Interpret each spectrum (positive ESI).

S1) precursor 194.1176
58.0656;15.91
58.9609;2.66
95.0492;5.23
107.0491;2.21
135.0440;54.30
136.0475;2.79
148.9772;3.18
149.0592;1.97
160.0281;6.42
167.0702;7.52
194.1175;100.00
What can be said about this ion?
[M]+ of C11H16NO2; best candidate, uncertain: (4-carboxyphenyl)methyl-trimethylazanium, C[N+](C)(C)Cc1ccc(C(=O)O)cc1. Confidence 0.54. Elutes at 668 s.
Ranked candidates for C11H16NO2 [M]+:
  (4-carboxyphenyl)methyl-trimethylazanium, C[N+](C)(C)Cc1ccc(C(=O)O)cc1 0.54
  (3-carboxyphenyl)methyl-trimethylazanium, C[N+](C)(C)Cc1cccc(C(=O)O)c1 0.06
  not listed 0.40
Peaks:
  58.0656: C3H8N+
  95.0492: C6H7O+ (C5H9NO lost)
  107.0491: C7H7O+ (C4H9NO lost)
  135.0440: C8H7O2+ (C3H9N lost)
  194.1175: C11H16NO2+ precursor

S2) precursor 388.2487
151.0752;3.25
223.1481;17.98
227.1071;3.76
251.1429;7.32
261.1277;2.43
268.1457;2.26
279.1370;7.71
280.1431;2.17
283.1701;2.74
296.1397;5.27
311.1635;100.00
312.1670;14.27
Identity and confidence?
Formula candidates: C23H34NO4+, score 0.62. If C23H34NO4+: peaks explained: 311.1635 C20H23O3+, 223.1481 C17H19+. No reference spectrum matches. Elutes at 670 s.

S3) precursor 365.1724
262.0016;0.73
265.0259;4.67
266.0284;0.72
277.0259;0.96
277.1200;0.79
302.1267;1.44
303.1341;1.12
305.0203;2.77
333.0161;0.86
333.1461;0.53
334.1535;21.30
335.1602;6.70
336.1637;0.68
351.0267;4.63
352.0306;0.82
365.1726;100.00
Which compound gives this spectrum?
Formula candidates: C16H30O7P+, score 0.21. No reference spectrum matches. Elutes at 670 s.

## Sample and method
Mass spectrometer: Q-Exactive plus
This injection: material: NIH standard mixture; dose: concentration level 1; method: MS1 resolution 17K, TOP8; run type: standard
Project: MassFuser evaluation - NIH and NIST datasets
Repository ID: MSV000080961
